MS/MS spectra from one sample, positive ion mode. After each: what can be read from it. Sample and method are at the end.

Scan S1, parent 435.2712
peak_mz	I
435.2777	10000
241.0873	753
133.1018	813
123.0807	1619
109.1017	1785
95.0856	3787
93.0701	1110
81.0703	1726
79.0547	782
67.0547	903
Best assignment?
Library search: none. No confident formula. Small ions: 123.0807 C8H11O+, 95.0856 C7H11+, 93.0701 C7H9+, 81.0703 C6H9+, 79.0547 C6H7+. It comes off at 5.6 min.

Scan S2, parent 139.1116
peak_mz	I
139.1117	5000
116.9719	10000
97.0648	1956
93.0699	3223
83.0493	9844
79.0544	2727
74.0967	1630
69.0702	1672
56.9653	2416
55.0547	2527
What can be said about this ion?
Likely formula C9H14O ([M+H]+, ion C9H15O+). Estimated probability 0.71. It comes off at 5.6 min.
Peaks:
- 139.1117 = C9H15O+ precursor
- 97.0648 = C6H9O+
- 93.0699 = C7H9+
- 83.0493 = C5H7O+
- 79.0544 = C6H7+
- 69.0702 = C5H9+
- 55.0547 = C4H7+
Possible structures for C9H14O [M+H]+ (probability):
- 2,4-Nonadienal, CCCCC=CC=CC=O 0.28
- 7-methylocta-2,4-dienal, CC(C)CC=CC=CC=O 0.03
- something else 0.69

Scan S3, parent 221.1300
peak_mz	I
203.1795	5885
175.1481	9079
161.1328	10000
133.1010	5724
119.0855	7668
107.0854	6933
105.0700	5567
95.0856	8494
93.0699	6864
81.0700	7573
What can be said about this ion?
Ion formula probably C12H22KO+. Another ion of the same compound would help confirm this. It comes off at 5.9 min.

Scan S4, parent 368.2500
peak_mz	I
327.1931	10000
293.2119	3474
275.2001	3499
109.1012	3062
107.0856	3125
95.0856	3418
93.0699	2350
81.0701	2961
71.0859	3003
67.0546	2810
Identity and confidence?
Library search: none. No confident formula. Small ions: 109.1012 C8H13+, 107.0856 C8H11+, 95.0856 C7H11+, 93.0699 C7H9+, 81.0701 C6H9+, 71.0859 C5H11+, 67.0546 C5H7+. It comes off at 5.6 min.

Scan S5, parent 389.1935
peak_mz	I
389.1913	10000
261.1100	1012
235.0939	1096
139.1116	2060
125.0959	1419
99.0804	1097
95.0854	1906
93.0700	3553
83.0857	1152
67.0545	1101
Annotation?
Ion formula probably C20H30NaO6+. This scan alone may not settle the call. Estimated probability 0.81. It comes off at 5.8 min.
Peaks:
- 389.1913 = C20H30NaO6+ precursor
- 261.1100 = C13H18NaO4+
- 235.0939 = C11H16NaO4+
- 139.1116 = C9H15O+
- 125.0959 = C8H13O+
- 99.0804 = C6H11O+
- 95.0854 = C7H11+
- 93.0700 = C7H9+
- 83.0857 = C6H11+
- 67.0545 = C5H7+

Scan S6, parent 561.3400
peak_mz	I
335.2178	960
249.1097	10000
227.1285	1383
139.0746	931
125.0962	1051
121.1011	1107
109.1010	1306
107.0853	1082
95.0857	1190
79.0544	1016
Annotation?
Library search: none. No confident formula. Small ions: 125.0962 C8H13O+, 121.1011 C9H13+, 109.1010 C8H13+, 107.0853 C8H11+, 95.0857 C7H11+, 79.0544 C6H7+. It comes off at 5.9 min.

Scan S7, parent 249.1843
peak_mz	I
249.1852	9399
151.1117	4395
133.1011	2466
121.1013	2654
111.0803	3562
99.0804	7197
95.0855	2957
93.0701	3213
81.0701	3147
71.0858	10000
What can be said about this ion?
Tentatively the lipid FA 16:3;O (C16H26O3, [M+H-H2O]+). Estimated probability 0.68. It comes off at 5.9 min.
Peaks:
- 249.1852 = C16H25O2+ precursor
- 151.1117 = C10H15O+
- 133.1011 = C10H13+
- 121.1013 = C9H13+
- 111.0803 = C7H11O+
- 99.0804 = C6H11O+
- 95.0855 = C7H11+
- 93.0701 = C7H9+
- 81.0701 = C6H9+
- 71.0858 = C5H11+

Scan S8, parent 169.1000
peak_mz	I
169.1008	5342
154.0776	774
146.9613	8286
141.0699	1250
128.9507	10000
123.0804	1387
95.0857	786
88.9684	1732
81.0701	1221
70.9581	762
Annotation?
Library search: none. No confident formula. Losses from the precursor: C2H4 to 141.0699. Small ions: 141.0699 C11H9+, 95.0857 C7H11+, 81.0701 C6H9+. It comes off at 5.9 min.

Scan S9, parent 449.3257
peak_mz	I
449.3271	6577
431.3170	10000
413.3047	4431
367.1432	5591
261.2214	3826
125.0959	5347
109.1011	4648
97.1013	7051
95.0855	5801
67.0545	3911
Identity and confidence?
Ion formula probably C27H45O5+. Estimated probability 0.53. It comes off at 6.0 min.
Peaks:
- 449.3271 = C27H45O5+ precursor
- 413.3047 = C27H41O3+
- 261.2214 = C18H29O+
- 125.0959 = C8H13O+
- 109.1011 = C8H13+
- 97.1013 = C7H13+
- 95.0855 = C7H11+
- 67.0545 = C5H7+

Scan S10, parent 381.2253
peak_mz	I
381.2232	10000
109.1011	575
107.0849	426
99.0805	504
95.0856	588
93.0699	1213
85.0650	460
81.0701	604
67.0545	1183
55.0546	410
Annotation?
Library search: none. Tentative formulas, best first: C21H33O6+ (87% of fragment height). Small ions: 109.1011 C8H13+, 99.0805 C6H11O+, 95.0856 C7H11+, 93.0699 C7H9+, 85.0650 C5H9O+, 81.0701 C6H9+, 67.0545 C5H7+, 55.0546 C4H7+. It comes off at 5.7 min.

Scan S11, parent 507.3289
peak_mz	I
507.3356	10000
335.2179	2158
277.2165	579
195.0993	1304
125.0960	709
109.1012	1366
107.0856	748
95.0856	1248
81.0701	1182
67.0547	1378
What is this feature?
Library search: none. No confident formula. Small ions: 125.0960 C8H13O+, 109.1012 C8H13+, 107.0856 C8H11+, 95.0856 C7H11+, 81.0701 C6H9+, 67.0547 C5H7+. It comes off at 5.8 min.

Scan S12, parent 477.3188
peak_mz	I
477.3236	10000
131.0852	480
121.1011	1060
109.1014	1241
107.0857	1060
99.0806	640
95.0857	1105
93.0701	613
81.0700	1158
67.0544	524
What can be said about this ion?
Ion formula probably C28H45O6+. This scan alone may not settle the call. Estimated probability 0.79. It comes off at 6.0 min.
Peaks:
- 477.3236 = C28H45O6+ precursor
- 131.0852 = C10H11+
- 121.1011 = C9H13+
- 109.1014 = C8H13+
- 107.0857 = C8H11+
- 99.0806 = C6H11O+
- 95.0857 = C7H11+
- 93.0701 = C7H9+
- 81.0700 = C6H9+
- 67.0544 = C5H7+

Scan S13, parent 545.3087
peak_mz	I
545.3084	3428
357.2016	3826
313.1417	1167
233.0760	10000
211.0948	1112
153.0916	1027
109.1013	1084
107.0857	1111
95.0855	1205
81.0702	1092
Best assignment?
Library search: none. No confident formula. Small ions: 109.1013 C8H13+, 107.0857 C8H11+, 95.0855 C7H11+, 81.0702 C6H9+. It comes off at 5.7 min.

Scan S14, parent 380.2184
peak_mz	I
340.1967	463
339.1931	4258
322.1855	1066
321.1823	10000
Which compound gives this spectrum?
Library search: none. No confident formula. It comes off at 5.9 min.

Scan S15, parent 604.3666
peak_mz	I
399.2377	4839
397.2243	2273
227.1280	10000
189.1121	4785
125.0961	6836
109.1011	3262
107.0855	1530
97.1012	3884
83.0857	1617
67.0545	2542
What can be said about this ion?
Ion formula probably C30H54NO11+. It comes off at 6.0 min.
Peaks:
- 399.2377 = C21H35O7+
- 227.1280 = C12H19O4+
- 189.1121 = C9H17O4+
- 125.0961 = C8H13O+
- 109.1011 = C8H13+
- 107.0855 = C8H11+
- 97.1012 = C7H13+
- 83.0857 = C6H11+
- 67.0545 = C5H7+

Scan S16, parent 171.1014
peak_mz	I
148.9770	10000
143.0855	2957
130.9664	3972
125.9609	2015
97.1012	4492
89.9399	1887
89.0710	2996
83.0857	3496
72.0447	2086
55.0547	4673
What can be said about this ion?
Composition C9H15O3+; not identified further. Another ion of the same compound would help confirm this. Much of the strong signal is not assigned to this ion. It comes off at 5.7 min.

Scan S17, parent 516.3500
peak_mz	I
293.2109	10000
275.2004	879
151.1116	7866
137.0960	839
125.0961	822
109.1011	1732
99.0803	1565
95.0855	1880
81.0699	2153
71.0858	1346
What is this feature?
Ion formula probably C27H50NO8+. Estimated probability 0.54. It comes off at 5.7 min.
Peaks:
- 293.2109 = C18H29O3+
- 275.2004 = C18H27O2+
- 151.1116 = C10H15O+
- 137.0960 = C9H13O+
- 125.0961 = C8H13O+
- 109.1011 = C8H13+
- 99.0803 = C6H11O+
- 95.0855 = C7H11+
- 81.0699 = C6H9+
- 71.0858 = C5H11+

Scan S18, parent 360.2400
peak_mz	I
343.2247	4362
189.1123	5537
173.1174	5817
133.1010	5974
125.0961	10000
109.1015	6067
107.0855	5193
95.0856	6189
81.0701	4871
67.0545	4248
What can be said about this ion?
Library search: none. No confident formula. Small ions: 173.1174 C9H17O3+, 133.1010 C10H13+, 125.0961 C8H13O+, 109.1015 C8H13+, 107.0855 C8H11+, 95.0856 C7H11+, 81.0701 C6H9+, 67.0545 C5H7+. It comes off at 5.8 min.

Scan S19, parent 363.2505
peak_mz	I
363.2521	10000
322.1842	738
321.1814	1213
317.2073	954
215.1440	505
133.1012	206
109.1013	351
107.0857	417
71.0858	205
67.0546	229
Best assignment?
Ion formula probably C20H36NaO4+. Another ion of the same compound would help confirm this. It comes off at 6.0 min.

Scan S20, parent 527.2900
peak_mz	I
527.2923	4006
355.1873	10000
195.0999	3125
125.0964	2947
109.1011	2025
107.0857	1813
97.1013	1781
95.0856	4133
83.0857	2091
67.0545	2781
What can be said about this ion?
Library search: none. No confident formula. Small ions: 125.0964 C8H13O+, 109.1011 C8H13+, 107.0857 C8H11+, 97.1013 C7H13+, 95.0856 C7H11+, 83.0857 C6H11+, 67.0545 C5H7+. It comes off at 5.7 min.

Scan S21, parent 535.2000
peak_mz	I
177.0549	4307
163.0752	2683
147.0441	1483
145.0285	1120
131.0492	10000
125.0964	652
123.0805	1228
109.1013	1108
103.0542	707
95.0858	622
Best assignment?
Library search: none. Tentative formulas, best first: C23H35O14+ (97% of fragment height). Small ions: 125.0964 C8H13O+, 123.0805 C8H11O+, 109.1013 C8H13+, 103.0542 C8H7+, 95.0858 C7H11+. It comes off at 5.6 min.

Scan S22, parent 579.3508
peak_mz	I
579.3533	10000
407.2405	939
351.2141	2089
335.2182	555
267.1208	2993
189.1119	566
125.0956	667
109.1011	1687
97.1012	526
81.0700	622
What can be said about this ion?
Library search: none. No confident formula. Small ions: 125.0956 C8H13O+, 109.1011 C8H13+, 97.1012 C7H13+, 81.0700 C6H9+. It comes off at 5.8 min.

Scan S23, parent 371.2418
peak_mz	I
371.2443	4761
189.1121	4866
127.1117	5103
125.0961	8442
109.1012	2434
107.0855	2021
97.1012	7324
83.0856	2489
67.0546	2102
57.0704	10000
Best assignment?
Ion formula probably C20H35O6+. Estimated probability 0.88. It comes off at 5.9 min.
Peaks:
- 371.2443 = C20H35O6+ precursor
- 189.1121 = C9H17O4+
- 127.1117 = C8H15O+
- 125.0961 = C8H13O+
- 109.1012 = C8H13+
- 107.0855 = C8H11+
- 97.1012 = C7H13+
- 83.0856 = C6H11+
- 67.0546 = C5H7+
- 57.0704 = C4H9+

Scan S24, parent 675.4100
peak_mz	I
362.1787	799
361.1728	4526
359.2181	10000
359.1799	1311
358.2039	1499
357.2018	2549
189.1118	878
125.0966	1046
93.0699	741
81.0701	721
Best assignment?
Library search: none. No confident formula. Small ions: 125.0966 C8H13O+, 93.0699 C7H9+, 81.0701 C6H9+. It comes off at 5.9 min.

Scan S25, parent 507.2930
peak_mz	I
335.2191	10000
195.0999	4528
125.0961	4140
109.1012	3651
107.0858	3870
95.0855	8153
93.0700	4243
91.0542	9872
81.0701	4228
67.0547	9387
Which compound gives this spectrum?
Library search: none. No confident formula. Small ions: 125.0961 C8H13O+, 109.1012 C8H13+, 107.0858 C8H11+, 95.0855 C7H11+, 93.0700 C7H9+, 91.0542 C7H7+, 81.0701 C6H9+, 67.0547 C5H7+. Commonly read as 91.0542 (benzyl or tropylium), though other structures fit. It comes off at 5.7 min.

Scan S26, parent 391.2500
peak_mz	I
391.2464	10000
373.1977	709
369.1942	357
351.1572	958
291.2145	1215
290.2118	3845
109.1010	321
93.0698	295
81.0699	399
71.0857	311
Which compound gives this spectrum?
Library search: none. No confident formula. Small ions: 109.1010 C8H13+, 93.0698 C7H9+, 81.0699 C6H9+, 71.0857 C5H11+. It comes off at 5.6 min.

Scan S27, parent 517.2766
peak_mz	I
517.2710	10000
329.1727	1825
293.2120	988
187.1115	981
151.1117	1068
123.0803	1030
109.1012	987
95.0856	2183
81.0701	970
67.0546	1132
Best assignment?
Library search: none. Tentative formulas, best first: C27H42NaO8+ (95% of fragment height). Small ions: 151.1117 C10H15O+, 123.0803 C8H11O+, 109.1012 C8H13+, 95.0856 C7H11+, 81.0701 C6H9+, 67.0546 C5H7+. It comes off at 5.9 min.

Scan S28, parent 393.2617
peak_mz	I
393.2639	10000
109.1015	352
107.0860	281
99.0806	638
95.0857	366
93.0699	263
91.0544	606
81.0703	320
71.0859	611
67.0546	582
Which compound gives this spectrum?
Ion formula probably C23H37O5+. Estimated probability 0.68. It comes off at 5.8 min.
Peaks:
- 393.2639 = C23H37O5+ precursor
- 109.1015 = C8H13+
- 107.0860 = C8H11+
- 99.0806 = C6H11O+
- 95.0857 = C7H11+
- 93.0699 = C7H9+
- 91.0544 = C7H7+
- 81.0703 = C6H9+
- 71.0859 = C5H11+
- 67.0546 = C5H7+

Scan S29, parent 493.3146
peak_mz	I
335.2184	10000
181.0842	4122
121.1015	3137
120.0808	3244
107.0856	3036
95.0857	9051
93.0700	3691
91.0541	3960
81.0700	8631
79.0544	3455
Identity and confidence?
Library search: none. No confident formula. Small ions: 121.1015 C9H13+, 120.0808 C8H10N+, 107.0856 C8H11+, 95.0857 C7H11+, 93.0700 C7H9+, 91.0541 C7H7+, 81.0700 C6H9+, 79.0544 C6H7+. Commonly read as 120.0808 (phenylalanine immonium), 91.0541 (benzyl or tropylium), though other structures fit. It comes off at 5.8 min.

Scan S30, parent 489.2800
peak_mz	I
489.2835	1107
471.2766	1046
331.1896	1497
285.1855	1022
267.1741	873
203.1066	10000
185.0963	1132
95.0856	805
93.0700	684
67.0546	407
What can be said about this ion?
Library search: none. Tentative formulas, best first: C23H41N2O9+ (85% of fragment height). Small ions: 95.0856 C7H11+, 93.0700 C7H9+. It comes off at 5.7 min.

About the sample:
Instrument: Q Exactive
Preparation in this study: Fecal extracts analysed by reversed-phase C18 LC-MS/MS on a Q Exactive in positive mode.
Run type: medium control
Title: ONR Primary - Rat - fecal
MassIVE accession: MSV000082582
